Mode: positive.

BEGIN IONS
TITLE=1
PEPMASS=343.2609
145.100 100 C11H13+ loss of C12H22O2
131.086 87 C10H11+
119.085 81 C9H11+
133.101 80 C10H13+
159.116 80 C12H15+ loss of C11H20O2
107.086 61 C8H11+
121.101 58 C9H13+
173.134 56 C13H17+ loss of C10H18O2
147.116 56 C11H15+ loss of C12H20O2
183.116 55 C14H15+ loss of C9H20O2
END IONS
A weak lead: FA 22:6 methyl ester, C23H34O2, [M+H]+. Confidence 0.68. RT 474 s.

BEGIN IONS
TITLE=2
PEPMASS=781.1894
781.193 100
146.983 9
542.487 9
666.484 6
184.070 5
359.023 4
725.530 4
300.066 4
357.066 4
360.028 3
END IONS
Likely siloxane background ion. A better scan would help confirm this. Confidence 0.93. RT 540 s.

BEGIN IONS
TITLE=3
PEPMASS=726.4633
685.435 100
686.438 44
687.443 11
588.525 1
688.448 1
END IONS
Tentative formulas, best first: C35H68NO14+ (score 0.09, explains 95%). RT 596 s.

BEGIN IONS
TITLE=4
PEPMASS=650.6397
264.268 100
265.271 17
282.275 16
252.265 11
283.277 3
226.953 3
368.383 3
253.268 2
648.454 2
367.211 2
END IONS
Tentative formulas, best first: C42H84NO3+ (score 0.26, explains 34%). RT 577 s.

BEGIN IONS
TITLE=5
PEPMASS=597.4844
315.226 100 C19H32NaO2+
316.231 23
317.238 18
303.231 15
200.951 9
315.168 8
158.966 7
597.482 7 precursor
123.117 5 C9H15+
135.004 5 C5H4NaO3+
END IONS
Ion C37H66NaO4+, likely [M+Na]+ of C37H66O4; structure open. Confidence 0.71. RT 615 s.
Structure candidates for C37H66O4 [M+Na]+, most likely first: 8-[(Z)-octadec-9-enoyl]oxynonadeca-9,12-dienoic acid, CCCCCCC=CCC=CC(CCCCCCC(=O)O)OC(=O)CCCCCCCC=CCCCCCCCC (23%); 8-[(9Z,12Z)-nonadeca-9,12-dienoyl]oxyoctadec-9-enoic acid, CCCCCCC=CCC=CCCCCCCCC(=O)OC(C=CCCCCCCCC)CCCCCCC(=O)O (3%); something else (74%)

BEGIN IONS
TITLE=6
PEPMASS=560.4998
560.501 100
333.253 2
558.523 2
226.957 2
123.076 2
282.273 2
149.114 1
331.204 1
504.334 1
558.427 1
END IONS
Composition C34H67NNaO3+; not identified further. This ion alone may not settle the call. RT 563 s.

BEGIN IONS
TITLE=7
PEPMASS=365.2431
159.117 100 C12H15+
145.101 99 C11H13+
147.116 52
157.102 37 C12H13+
133.101 37 C10H13+
199.150 34
107.086 32 C8H11+
131.086 31 C10H11+
173.134 29 C13H17+ loss of C10H17NaO2
105.071 29 C8H9+
END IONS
A weak lead: FA 22:6 methyl ester, C23H34O2, [M+Na]+. This ion alone may not settle the call. Confidence 0.61. RT 473 s.

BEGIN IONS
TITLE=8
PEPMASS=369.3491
147.115 100
161.132 76 C12H17+
109.101 51 C8H13+
369.348 42 precursor
135.116 41 C10H15+
215.178 36 C16H23+ loss of C11H22
105.069 35 C8H9+
133.103 32
175.147 30 C13H19+ loss of C14H26
149.131 27 C11H17+
END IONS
Composition C27H45+; not identified further. Confidence 0.96. RT 553 s.

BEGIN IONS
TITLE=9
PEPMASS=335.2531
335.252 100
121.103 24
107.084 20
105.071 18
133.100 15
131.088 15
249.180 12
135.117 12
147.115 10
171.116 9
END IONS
Unassigned. RT 457 s.

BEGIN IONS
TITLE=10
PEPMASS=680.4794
551.328 100 C34H48O4P+ loss of C8H19N
495.266 96 C30H40O4P+ loss of C12H27N
607.388 54 C38H56O4P+ loss of C4H11N
552.337 41
496.269 38
439.206 30 C26H32O4P+
663.439 24
608.394 22
615.505 20
552.295 13
END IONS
Likely Tris(2,4-di-tert-butylphenyl)phosphate, CC(C)(C)c1ccc(OP(=O)(Oc2ccc(C(C)(C)C)cc2C(C)(C)C)Oc2ccc(C(C)(C)C)cc2C(C)(C)C)c(C(C)(C)C)c1 (C42H63O4P, [M+NH4]+). Confidence 0.77. RT 595 s.
Structure candidates for C42H63O4P [M+NH4]+, most likely first: Tris(2,4-di-tert-butylphenyl)phosphate, CC(C)(C)c1ccc(OP(=O)(Oc2ccc(C(C)(C)C)cc2C(C)(C)C)Oc2ccc(C(C)(C)C)cc2C(C)(C)C)c(C(C)(C)C)c1 (77%); something else (23%)

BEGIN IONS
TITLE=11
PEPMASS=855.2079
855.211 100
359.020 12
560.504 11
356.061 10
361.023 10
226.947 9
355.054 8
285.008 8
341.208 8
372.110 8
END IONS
Likely siloxane background ion. A better scan would help confirm this. Confidence 0.93. RT 563 s.

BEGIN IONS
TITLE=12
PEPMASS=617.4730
617.470 100 precursor
335.218 35 C18H32NaO4+
615.452 7
336.220 6
209.109 6
317.211 6
221.114 4 C11H18NaO3+
195.094 4
264.268 4
540.012 4
END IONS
Tentative composition C36H66NaO6+. Confidence 0.62. RT 508 s.

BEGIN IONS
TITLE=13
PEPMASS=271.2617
271.261 100 precursor
103.076 40 C5H11O2+ loss of C12H24
117.091 20 C6H13O2+ loss of C11H22
95.083 16
107.088 11
131.108 10 C7H15O2+ loss of C10H20
121.098 10
139.112 8 C9H15O+ loss of C8H20O
149.128 7
163.148 7
END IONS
[M+H]+ of C17H34O2; probably Methyl hexadecanoate, CCCCCCCCCCCCCCCC(=O)OC or a near isomer. Class: Fatty Acyls. Confidence 0.86. RT 500 s.
Structure candidates for C17H34O2 [M+H]+, most likely first: Methyl hexadecanoate, CCCCCCCCCCCCCCCC(=O)OC (38%); something else (62%)

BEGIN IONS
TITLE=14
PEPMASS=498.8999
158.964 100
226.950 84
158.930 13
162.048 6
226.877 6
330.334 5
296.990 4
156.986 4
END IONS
Likely inorganic or metal-containing ion. Confidence 0.80. RT 642 s.

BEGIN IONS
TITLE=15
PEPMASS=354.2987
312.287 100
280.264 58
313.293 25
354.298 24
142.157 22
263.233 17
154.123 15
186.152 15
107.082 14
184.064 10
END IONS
Neutral losses: C2H2O to 312.287. Tentative formulas, best first: C21H40NO3+ (score 0.36, explains 39%). RT 456 s.

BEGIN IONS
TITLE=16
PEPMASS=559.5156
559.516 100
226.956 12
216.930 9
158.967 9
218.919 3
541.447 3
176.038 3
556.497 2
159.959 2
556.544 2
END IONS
Likely inorganic or metal-containing ion. A better scan would help confirm this. Confidence 0.73. RT 588 s.

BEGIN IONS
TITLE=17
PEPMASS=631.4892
349.233 100 C19H34NaO4+
631.490 76 precursor
249.146 24
350.236 22
209.114 14 C10H18NaO3+
629.477 9
628.460 3
250.153 3
331.227 3
305.241 2
END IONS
Ion C37H68NaO6+, likely [M+Na]+ of C37H68O6; structure open. Confidence 0.75. RT 538 s.

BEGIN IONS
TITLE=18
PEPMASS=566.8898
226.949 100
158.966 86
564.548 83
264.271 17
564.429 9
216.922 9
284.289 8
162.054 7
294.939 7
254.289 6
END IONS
Probably not a sample metabolite as such: salt cluster ion, C8O8F12Na5+. Confidence 0.86. RT 614 s.

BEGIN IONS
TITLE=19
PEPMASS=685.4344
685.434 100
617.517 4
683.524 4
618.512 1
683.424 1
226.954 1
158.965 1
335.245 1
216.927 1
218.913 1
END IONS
Composition C42H63NaO4P+; not identified further. This ion alone may not settle the call. RT 590 s.

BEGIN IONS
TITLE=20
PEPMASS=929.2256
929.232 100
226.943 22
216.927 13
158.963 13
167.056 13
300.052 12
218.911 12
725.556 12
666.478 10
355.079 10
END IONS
Likely siloxane background ion. A better scan would help confirm this. Confidence 0.93. RT 588 s.

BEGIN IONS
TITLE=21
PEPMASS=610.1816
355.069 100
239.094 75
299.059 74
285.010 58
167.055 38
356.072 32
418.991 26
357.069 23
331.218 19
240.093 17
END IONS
Likely siloxane background ion. Confidence 0.95. RT 589 s.

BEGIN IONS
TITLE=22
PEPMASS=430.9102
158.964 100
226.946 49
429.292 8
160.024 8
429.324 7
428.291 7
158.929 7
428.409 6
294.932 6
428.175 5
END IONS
Likely inorganic or metal-containing ion. Confidence 0.80. RT 645 s.

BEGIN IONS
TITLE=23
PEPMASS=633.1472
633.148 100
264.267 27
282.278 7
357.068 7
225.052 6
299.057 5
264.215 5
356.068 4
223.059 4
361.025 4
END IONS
Likely siloxane background ion. A better scan would help confirm this. Confidence 0.93. RT 491 s.

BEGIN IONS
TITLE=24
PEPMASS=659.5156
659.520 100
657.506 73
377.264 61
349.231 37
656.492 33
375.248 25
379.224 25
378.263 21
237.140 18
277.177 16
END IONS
Tentative composition C39H72NaO6+. A better scan would help confirm this. RT 556 s.

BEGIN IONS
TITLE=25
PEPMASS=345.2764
133.101 100 C10H13+
175.149 78 C13H19+ loss of C10H18O2
161.130 70
119.087 69 C9H11+
345.277 68 precursor
203.180 67 C15H23+ loss of C8H14O2
121.100 64 C9H13+
105.070 61 C8H9+
135.113 61
145.103 50
END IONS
Probably FA 22:5 methyl ester, C23H36O2, as [M+H]+. Confidence 0.77. RT 485 s.

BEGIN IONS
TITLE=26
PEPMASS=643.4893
363.248 100 C20H36NaO4+
209.114 53 C10H18NaO3+
643.485 38 precursor
263.156 15
364.249 15
210.115 7
641.473 7
387.253 5 C22H36NaO4+
264.272 5
303.224 4
END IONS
Tentative composition C38H68NaO6+. Confidence 0.54. RT 551 s.

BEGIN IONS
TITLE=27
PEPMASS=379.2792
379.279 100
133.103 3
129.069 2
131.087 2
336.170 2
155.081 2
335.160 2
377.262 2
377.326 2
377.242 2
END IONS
Composition C21H40NaO4+; not identified further. This ion alone may not settle the call. RT 437 s.

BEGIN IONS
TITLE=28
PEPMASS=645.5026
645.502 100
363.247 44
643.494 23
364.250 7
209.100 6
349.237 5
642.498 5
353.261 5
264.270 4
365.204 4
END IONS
Tentative formulas, best first: C35H69N2O8+ (score 0.20, explains 78%). RT 557 s.

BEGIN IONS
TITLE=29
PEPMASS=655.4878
373.233 100 C21H34NaO4+
655.489 98 precursor
653.480 73
233.116 46
371.218 35 C21H32NaO4+
374.239 25
399.253 17 C23H36NaO4+
397.235 15 C23H34NaO4+
193.083 15 C9H14NaO3+
373.179 14
END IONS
Tentative composition C39H68NaO6+. The call may need more than this one scan. Confidence 0.57. RT 543 s.

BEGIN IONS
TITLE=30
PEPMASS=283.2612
121.101 100 C9H13+ loss of C9H22O2
149.134 83 C11H17+ loss of C7H18O2
107.084 78 C8H11+ loss of C10H24O2
135.116 75 C10H15+ loss of C8H20O2
95.087 62 C7H11+ loss of C11H24O2
109.100 49 C8H13+ loss of C10H22O2
97.103 42
97.066 39 C6H9O+ loss of C12H26O
111.080 38 C7H11O+ loss of C11H24O
247.241 34 C18H31+ loss of 2 H2O
END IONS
Ion C18H35O2+, likely [M+H]+ of C18H34O2; structure open. Confidence 0.85. RT 458 s.

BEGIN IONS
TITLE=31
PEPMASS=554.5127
536.497 100
506.488 89 C33H64NO2+ loss of CH4O2
518.490 43 C34H64NO2+ loss of 2 H2O
507.493 43
226.251 41 C15H32N+
537.489 35 C34H65O4+ loss of NH3
490.493 34 C33H64NO+ loss of CH2O2 + H2O
461.489 28
460.491 27 C32H62N+ loss of C2H6O4
472.487 19 C33H62N+ loss of CH6O4
END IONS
Ion C34H68NO4+, likely [M+H]+ of C34H67NO4; structure open. Confidence 0.94. RT 491 s.

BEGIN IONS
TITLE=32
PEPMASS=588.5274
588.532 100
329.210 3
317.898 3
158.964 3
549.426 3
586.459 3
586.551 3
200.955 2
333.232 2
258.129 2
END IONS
Composition C36H71NNaO3+; not identified further. This ion alone may not settle the call. RT 599 s.

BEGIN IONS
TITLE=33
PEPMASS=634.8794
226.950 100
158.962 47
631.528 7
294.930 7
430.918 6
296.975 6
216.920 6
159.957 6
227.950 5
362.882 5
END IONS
Likely inorganic or metal-containing ion. Confidence 0.80. RT 633 s.

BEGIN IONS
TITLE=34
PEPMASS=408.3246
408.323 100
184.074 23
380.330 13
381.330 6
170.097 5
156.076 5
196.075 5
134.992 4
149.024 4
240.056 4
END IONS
Neutral losses: CO to 380.330. Tentative formulas, best first: C28H42NO+ (score 0.62, explains 57%); C21H47NO4P+ (score 0.15, explains 57%). Top candidate: [M+H]+ of C28H41NO. Under C28H42NO+: peaks explained: 380.330 C27H42N+, 196.075 C13H10NO+, 184.074 C12H10NO+, 170.097 C12H12N+. RT 530 s.

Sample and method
Source given for the study: animalia
MS platform: maXis
Preparation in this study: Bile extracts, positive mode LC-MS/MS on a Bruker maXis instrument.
Method: positive mode LC-MS/MS, maXis
Material: bile
Title: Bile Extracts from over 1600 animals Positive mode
